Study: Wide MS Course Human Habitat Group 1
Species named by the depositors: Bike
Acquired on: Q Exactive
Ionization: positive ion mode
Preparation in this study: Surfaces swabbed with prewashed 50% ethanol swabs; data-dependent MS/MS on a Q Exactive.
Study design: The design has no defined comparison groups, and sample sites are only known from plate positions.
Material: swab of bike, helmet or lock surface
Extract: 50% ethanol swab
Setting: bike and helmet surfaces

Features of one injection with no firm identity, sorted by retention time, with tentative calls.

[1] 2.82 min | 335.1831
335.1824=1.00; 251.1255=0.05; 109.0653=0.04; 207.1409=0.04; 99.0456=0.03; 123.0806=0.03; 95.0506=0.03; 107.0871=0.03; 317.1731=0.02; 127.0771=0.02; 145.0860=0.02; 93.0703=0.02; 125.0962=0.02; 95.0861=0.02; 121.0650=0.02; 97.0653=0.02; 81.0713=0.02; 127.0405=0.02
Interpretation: Tentative composition C17H28NaO5+. Another ion of the same compound would help confirm this.

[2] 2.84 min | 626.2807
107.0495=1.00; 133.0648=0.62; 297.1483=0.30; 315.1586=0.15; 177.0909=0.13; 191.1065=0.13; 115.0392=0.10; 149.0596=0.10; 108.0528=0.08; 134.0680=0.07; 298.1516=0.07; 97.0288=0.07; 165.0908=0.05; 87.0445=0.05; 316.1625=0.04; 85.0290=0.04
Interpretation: Tentatively O=C(CCc1ccc(O)cc1)CC(CCc1ccc(O)cc1)OC1OCC(O)C(OC2OC(CO)C(O)C(O)C2O)C1O or a related isomer (C30H40O13, [M+NH4]+). Class: Diarylheptanoids.
Candidates for C30H40O13 [M+NH4]+, with the chance of each: O=C(CCc1ccc(O)cc1)CC(CCc1ccc(O)cc1)OC1OC(CO)C(O)C(O)C1OC1OCC(O)(CO)C1O (5%); O=C(CCc1ccc(O)cc1)CC(CCc1ccc(O)cc1)OC1OC(COC2OC(CO)C(O)C2O)C(O)C(O)C1O (4%); O=C(CCc1ccc(O)cc1)CC(CCc1ccc(O)cc1)OC1OC(COC2OCC(O)(CO)C2O)C(O)C(O)C1O (4%); O=C(CCc1ccc(O)cc1)CC(CCc1ccc(O)cc1)OC1OCC(O)C(OC2OC(CO)C(O)C(O)C2O)C1O (3%); none of these (84%)
Peak formulas, by exact mass: 85.0290 C4H5O2+; 87.0445 C4H7O2+; 97.0288 C5H5O2+; 107.0495 C7H7O+; 115.0392 C5H7O3+; 133.0648 C9H9O+; 149.0596 C9H9O2+; 165.0908 C10H13O2+; 177.0909 C11H13O2+; 191.1065 C12H15O2+; 297.1483 C19H21O3+; 315.1586 C19H23O4+

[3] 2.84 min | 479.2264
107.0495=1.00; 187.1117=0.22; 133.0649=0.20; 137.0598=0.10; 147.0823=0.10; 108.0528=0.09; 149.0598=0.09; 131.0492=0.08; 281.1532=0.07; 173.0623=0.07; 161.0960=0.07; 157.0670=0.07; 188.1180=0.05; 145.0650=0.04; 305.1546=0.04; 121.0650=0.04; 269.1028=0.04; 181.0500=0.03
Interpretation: Tentatively OCC1OC(OC(CCc2ccc(O)cc2)CC(O)CCc2ccc(O)cc2)C(O)C(O)C1O or a related isomer (C25H34O9, [M+H]+).
Candidates for C25H34O9 [M+H]+, with the chance of each: OCC1OC(OC(CCc2ccc(O)cc2)CC(O)CCc2ccc(O)cc2)C(O)C(O)C1O (19%); none of these (81%)
Peak formulas, by exact mass: 107.0495 C7H7O+; 121.0650 C8H9O+; 131.0492 C9H7O+; 133.0649 C9H9O+; 137.0598 C8H9O2+; 145.0650 C10H9O+; 149.0598 C9H9O2+; 161.0960 C11H13O+; 187.1117 C13H15O+; 281.1532 C19H21O2+

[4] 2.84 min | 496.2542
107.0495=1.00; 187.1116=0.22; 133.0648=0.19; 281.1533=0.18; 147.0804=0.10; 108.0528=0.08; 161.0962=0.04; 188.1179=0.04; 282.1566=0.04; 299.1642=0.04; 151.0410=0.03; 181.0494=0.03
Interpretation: Tentatively OCC1OC(OC(CCc2ccc(O)cc2)CC(O)CCc2ccc(O)cc2)C(O)C(O)C1O or a related isomer (C25H34O9, [M+NH4]+).
Candidates for C25H34O9 [M+NH4]+, with the chance of each: OCC1OC(OC(CCc2ccc(O)cc2)CC(O)CCc2ccc(O)cc2)C(O)C(O)C1O (52%); OCC1OC(OC(CCc2ccc(O)cc2)C(O)CCCc2ccc(O)cc2)C(O)C(O)C1O (6%); none of these (42%)
Peak formulas, by exact mass: 107.0495 C7H7O+; 133.0648 C9H9O+; 147.0804 C10H11O+; 161.0962 C11H13O+; 187.1116 C13H15O+

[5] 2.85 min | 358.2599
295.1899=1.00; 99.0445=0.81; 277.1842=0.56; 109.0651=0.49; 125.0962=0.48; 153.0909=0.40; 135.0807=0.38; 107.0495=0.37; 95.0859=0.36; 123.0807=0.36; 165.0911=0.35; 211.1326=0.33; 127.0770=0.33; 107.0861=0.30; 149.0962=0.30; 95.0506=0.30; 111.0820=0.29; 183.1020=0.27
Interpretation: Tentative composition C19H36NO5+. A better scan would help confirm this.
Peak formulas, by exact mass: 95.0859 C7H11+; 99.0445 C5H7O2+; 107.0495 C7H7O+; 107.0861 C8H11+; 109.0651 C7H9O+; 149.0962 C10H13O+; 153.0909 C9H13O2+; 165.0911 C10H13O2+; 183.1020 C10H15O3+; 211.1326 C12H19O3+; 295.1899 C17H27O4+ (C2H9NO lost)

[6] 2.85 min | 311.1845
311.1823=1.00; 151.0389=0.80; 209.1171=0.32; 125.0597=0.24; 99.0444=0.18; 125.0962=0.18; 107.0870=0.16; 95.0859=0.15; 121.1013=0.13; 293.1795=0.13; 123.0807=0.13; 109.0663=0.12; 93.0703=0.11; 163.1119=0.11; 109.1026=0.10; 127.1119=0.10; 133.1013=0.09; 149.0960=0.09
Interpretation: Fragments with one fitting formula: 163.1119 C11H15O+, 133.1013 C10H13+, 127.1119 C8H15O+, 125.0597 C7H9O2+, 99.0444 C5H7O2+, 95.0859 C7H11+, 93.0703 C7H9+. Formula candidates: C17H27O5+, score 0.31. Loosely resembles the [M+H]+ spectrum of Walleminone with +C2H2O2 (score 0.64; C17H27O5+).

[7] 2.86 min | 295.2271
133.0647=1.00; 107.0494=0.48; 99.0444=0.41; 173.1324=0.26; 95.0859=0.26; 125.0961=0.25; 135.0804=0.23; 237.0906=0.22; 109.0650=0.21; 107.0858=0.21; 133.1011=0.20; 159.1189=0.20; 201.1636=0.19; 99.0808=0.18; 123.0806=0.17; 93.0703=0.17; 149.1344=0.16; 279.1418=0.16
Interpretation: Ion C18H31O3+, likely [M+H]+ of C18H30O3; structure open.
Peak formulas, by exact mass: 93.0703 C7H9+; 95.0859 C7H11+; 99.0444 C5H7O2+; 99.0808 C6H11O+; 107.0494 C7H7O+; 107.0858 C8H11+; 109.0650 C7H9O+; 133.0647 C9H9O+; 133.1011 C10H13+; 201.1636 C15H21+ (C3H10O3 lost)

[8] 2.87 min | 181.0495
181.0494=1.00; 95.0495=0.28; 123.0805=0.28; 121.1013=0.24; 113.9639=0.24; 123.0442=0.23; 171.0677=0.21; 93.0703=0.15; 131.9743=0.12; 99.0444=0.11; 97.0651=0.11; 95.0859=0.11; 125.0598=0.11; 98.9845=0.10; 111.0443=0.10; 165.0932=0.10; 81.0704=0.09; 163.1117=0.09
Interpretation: Likely Syringic acid, COc1cc(C(=O)O)cc(OC)c1O or a close isomer (C9H10O5, [M+H-H2O]+).

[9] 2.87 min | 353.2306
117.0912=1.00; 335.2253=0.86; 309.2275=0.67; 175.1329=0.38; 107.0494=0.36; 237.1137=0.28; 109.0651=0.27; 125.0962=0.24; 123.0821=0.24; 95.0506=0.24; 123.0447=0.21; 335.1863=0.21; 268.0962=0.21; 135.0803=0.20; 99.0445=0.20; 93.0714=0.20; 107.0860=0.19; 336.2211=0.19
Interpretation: Fragments with one fitting formula: 123.0447 C7H7O2+, 117.0912 C6H13O2+, 109.0651 C7H9O+, 107.0860 C8H11+, 107.0494 C7H7O+, 99.0445 C5H7O2+.

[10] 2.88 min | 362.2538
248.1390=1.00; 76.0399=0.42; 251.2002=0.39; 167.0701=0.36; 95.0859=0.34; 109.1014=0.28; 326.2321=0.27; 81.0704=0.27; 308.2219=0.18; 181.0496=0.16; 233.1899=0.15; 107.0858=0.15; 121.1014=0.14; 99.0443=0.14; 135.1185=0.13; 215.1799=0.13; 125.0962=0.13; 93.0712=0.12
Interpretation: Ion C18H36NO6+, likely [M+H]+ of C18H35NO6; structure open. Class: Carboxylic acids and derivatives. A better scan would help confirm this.
Candidates for C18H35NO6 [M+H]+, with the chance of each: O=C(O)CNC(=O)CCCCCCCC(O)C(O)CCCCCCO (in silico) (15%); none of these (85%)
Peak formulas, by exact mass: 76.0399 C2H6NO2+; 81.0704 C6H9+; 95.0859 C7H11+; 99.0443 C5H7O2+; 107.0858 C8H11+; 109.1014 C8H13+; 167.0701 C9H11O3+; 181.0496 C9H9O4+; 215.1799 C16H23+; 233.1899 C16H25O+; 251.2002 C16H27O2+; 308.2219 C18H30NO3+ (3 H2O lost); 326.2321 C18H32NO4+ (2 H2O lost)

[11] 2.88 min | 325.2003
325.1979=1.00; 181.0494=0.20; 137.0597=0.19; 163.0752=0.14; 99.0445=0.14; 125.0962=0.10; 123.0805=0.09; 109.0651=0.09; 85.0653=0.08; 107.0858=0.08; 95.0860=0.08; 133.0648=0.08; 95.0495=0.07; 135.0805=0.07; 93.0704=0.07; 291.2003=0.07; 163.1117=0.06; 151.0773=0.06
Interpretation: Formula candidates: C18H29O5+, score 0.76. If C18H29O5+: fragments: 181.0494 C9H9O4+, 163.1117 C11H15O+, 163.0752 C10H11O2+, 137.0597 C8H9O2+, 133.0648 C9H9O+, 109.0651 C7H9O+, 107.0858 C8H11+, 99.0445 C5H7O2+, 95.0860 C7H11+, 95.0495 C6H7O+, 93.0704 C7H9+, 85.0653 C5H9O+.

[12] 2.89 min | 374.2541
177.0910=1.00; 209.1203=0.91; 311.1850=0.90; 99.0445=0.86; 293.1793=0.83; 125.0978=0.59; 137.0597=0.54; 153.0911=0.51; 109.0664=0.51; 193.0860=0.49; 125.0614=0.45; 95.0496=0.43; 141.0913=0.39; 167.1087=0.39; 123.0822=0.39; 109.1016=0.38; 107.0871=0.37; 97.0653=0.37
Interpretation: Ion C19H36NO6+, likely [M+NH4]+ of C19H32O6; structure open. Much of the strong signal is not assigned to this ion.

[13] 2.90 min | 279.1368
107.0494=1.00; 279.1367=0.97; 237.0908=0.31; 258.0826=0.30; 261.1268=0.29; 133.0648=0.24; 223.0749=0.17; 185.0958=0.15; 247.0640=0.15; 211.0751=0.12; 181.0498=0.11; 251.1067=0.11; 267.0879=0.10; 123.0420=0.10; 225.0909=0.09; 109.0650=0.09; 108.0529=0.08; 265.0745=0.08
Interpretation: Tentative composition C19H19O2+. A better scan would help confirm this.
Candidates for C19H18O2 [M+H]+, with the chance of each: Oc1ccc2cc1-c1cc(ccc1O)CCC=CC=CC2 (15%); Oc1ccc2cc1Oc1ccc(cc1)CCC=CC=CC2 (6%); none of these (79%)
Peak formulas, by exact mass: 107.0494 C7H7O+; 109.0650 C7H9O+; 133.0648 C9H9O+; 185.0958 C13H13O+ (C6H6O lost); 211.0751 C14H11O2+ (C5H8 lost); 223.0749 C15H11O2+ (C4H8 lost); 225.0909 C15H13O2+ (C4H6 lost); 237.0908 C16H13O2+ (C3H6 lost); 251.1067 C17H15O2+ (C2H4 lost); 261.1268 C19H17O+ (H2O lost); 279.1367 precursor

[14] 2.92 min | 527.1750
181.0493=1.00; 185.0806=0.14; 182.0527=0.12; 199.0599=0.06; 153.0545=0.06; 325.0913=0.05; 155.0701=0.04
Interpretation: Tentatively COc1cc(C(=O)OCC2OC(Oc3cc(OC)c(OC)c(OC)c3)C(O)C(O)C2O)cc(OC)c1O or a related isomer (C24H30O13, [M+H]+). Class: Tannins.
Candidates for C24H30O13 [M+H]+, with the chance of each: COc1cc(C(=O)OCC2OC(Oc3cc(OC)c(OC)c(OC)c3)C(O)C(O)C2O)cc(OC)c1O (12%); COc1cc(OC)c(OC2OC(COC(=O)c3cc(OC)c(O)c(OC)c3)C(O)C(O)C2O)c(OC)c1 (in silico) (4%); none of these (84%)
Peak formulas, by exact mass: 153.0545 C8H9O3+; 155.0701 C8H11O3+; 181.0493 C9H9O4+; 185.0806 C9H13O4+; 199.0599 C9H11O5+; 325.0913 C15H17O8+

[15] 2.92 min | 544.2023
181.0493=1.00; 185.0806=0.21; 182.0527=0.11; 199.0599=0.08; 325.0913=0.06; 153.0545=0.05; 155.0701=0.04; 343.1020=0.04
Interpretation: Tentatively COc1cc(C(=O)OCC2OC(Oc3cc(OC)c(OC)c(OC)c3)C(O)C(O)C2O)cc(OC)c1O or a related isomer (C24H30O13, [M+NH4]+). Class: Tannins.
Candidates for C24H30O13 [M+NH4]+, with the chance of each: COc1cc(C(=O)OCC2OC(Oc3cc(OC)c(OC)c(OC)c3)C(O)C(O)C2O)cc(OC)c1O (38%); none of these (62%)
Peak formulas, by exact mass: 153.0545 C8H9O3+; 181.0493 C9H9O4+; 185.0806 C9H13O4+; 199.0599 C9H11O5+; 325.0913 C15H17O8+

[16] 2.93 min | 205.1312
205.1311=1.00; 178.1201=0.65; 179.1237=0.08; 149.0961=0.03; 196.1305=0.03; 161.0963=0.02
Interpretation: Tentative composition C10H18N2NaO+.
Peak formulas, by exact mass: 149.0961 C10H13O+ (H5N2Na lost); 178.1201 C9H17NNaO+ (HCN lost); 205.1311 precursor

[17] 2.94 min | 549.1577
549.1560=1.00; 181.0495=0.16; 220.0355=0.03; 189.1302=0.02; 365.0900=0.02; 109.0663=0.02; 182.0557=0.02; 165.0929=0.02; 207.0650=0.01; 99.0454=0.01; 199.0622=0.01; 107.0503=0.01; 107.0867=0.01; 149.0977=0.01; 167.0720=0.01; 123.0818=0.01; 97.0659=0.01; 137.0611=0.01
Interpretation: Tentatively COc1cc(C(=O)OCC2OC(Oc3cc(OC)c(OC)c(OC)c3)C(O)C(O)C2O)cc(OC)c1O or a related isomer (C24H30O13, [M+Na]+). Class: Tannins. Another ion of the same compound would help confirm this.
Peak formulas, by exact mass: 181.0495 C9H9O4+; 207.0650 C11H11O4+; 549.1560 precursor

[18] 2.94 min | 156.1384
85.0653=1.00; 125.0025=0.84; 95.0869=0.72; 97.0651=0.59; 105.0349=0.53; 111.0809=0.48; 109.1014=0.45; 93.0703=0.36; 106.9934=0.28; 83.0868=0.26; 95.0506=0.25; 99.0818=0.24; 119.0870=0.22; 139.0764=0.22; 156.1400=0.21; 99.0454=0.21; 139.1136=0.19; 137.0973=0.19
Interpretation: Ion formula C9H18NO+; adduct and structure open.

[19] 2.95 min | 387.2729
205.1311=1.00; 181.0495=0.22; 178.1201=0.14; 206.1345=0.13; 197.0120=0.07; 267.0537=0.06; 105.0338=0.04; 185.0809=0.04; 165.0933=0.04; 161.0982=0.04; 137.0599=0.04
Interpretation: Ion formula C20H36N4NaO2+; adduct and structure open. A better scan would help confirm this.
Peak formulas, by exact mass: 105.0338 C7H5O+; 178.1201 C9H17NNaO+; 205.1311 C10H18N2NaO+

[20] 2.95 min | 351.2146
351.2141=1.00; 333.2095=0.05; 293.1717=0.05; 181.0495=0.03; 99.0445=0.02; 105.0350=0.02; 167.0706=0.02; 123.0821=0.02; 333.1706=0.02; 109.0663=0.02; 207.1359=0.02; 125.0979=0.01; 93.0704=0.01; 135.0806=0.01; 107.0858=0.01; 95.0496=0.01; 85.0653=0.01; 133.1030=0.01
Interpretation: Fragments with one fitting formula: 107.0858 C8H11+, 99.0445 C5H7O2+, 95.0496 C6H7O+, 93.0704 C7H9+, 85.0653 C5H9O+.

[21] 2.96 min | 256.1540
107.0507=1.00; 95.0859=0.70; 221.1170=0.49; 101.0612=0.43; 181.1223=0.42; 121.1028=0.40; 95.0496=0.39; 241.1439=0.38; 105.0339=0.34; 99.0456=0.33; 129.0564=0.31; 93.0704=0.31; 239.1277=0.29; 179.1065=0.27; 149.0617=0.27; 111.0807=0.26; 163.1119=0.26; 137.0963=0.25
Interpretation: Ion formula C13H22NO4+; adduct and structure open.
Peak formulas, by exact mass: 93.0704 C7H9+; 95.0496 C6H7O+; 95.0859 C7H11+; 105.0339 C7H5O+; 111.0807 C7H11O+; 137.0963 C9H13O+; 163.1119 C11H15O+ (C2H7NO3 lost); 179.1065 C11H15O2+ (C2H7NO2 lost); 181.1223 C11H17O2+ (C2H5NO2 lost); 221.1170 C13H17O3+ (H2O + NH3 lost); 239.1277 C13H19O4+ (NH3 lost)

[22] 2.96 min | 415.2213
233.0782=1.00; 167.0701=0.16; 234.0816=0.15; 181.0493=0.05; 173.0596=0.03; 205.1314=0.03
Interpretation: No confident match or formula.

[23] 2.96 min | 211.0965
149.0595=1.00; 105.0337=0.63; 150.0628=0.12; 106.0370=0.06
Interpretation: [M+H]+ of C11H14O4, probably 2-(2-Hydroxyethoxy)ethyl benzoate, O=C(OCCOCCO)c1ccccc1. Class: Benzene and substituted derivatives.
Candidates for C11H14O4 [M+H]+, with the chance of each: 2-(2-Hydroxyethoxy)ethyl benzoate, O=C(OCCOCCO)c1ccccc1 (76%); none of these (24%)
Peak formulas, by exact mass: 105.0337 C7H5O+ benzoyl; 149.0595 C9H9O2+ (*CCOC(=O)c1ccccc1)

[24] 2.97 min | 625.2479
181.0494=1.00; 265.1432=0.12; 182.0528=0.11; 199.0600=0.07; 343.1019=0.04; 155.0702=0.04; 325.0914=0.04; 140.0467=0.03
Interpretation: Tentatively COc1cc(C(=O)OCC2OC(OC3CC4(C)COC(C)(C3)C4(O)C=CC(C)=CC(=O)O)C(O)C(O)C2O)cc(OC)c1O or a related isomer (C30H40O14, [M+H]+). Class: Tannins.
Candidates for C30H40O14 [M+H]+, with the chance of each: COc1cc(C(=O)OCC2OC(OC3CC4(C)COC(C)(C3)C4(O)C=CC(C)=CC(=O)O)C(O)C(O)C2O)cc(OC)c1O (64%); none of these (36%)
Peak formulas, by exact mass: 181.0494 C9H9O4+; 199.0600 C9H11O5+; 265.1432 C15H21O4+; 343.1019 C15H19O9+

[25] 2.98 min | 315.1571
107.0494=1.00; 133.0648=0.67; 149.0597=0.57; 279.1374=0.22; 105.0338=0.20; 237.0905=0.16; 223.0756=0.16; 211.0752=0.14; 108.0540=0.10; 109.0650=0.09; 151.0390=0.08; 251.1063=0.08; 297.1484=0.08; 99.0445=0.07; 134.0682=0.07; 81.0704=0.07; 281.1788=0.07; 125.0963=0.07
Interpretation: Tentative composition C19H23O4+. A better scan would help confirm this.
Candidates for C19H22O4 [M+H]+, with the chance of each: Oc1ccc2cc1Oc1ccc(cc1)CCC(O)CC(O)CC2 (14%); none of these (86%)
Peak formulas, by exact mass: 81.0704 C6H9+; 99.0445 C5H7O2+; 105.0338 C7H5O+; 107.0494 C7H7O+; 109.0650 C7H9O+; 133.0648 C9H9O+; 149.0597 C9H9O2+; 151.0390 C8H7O3+; 211.0752 C14H11O2+; 237.0905 C16H13O2+ (C3H10O2 lost); 251.1063 C17H15O2+ (C2H8O2 lost); 279.1374 C19H19O2+ (2 H2O lost); 297.1484 C19H21O3+ (H2O lost)
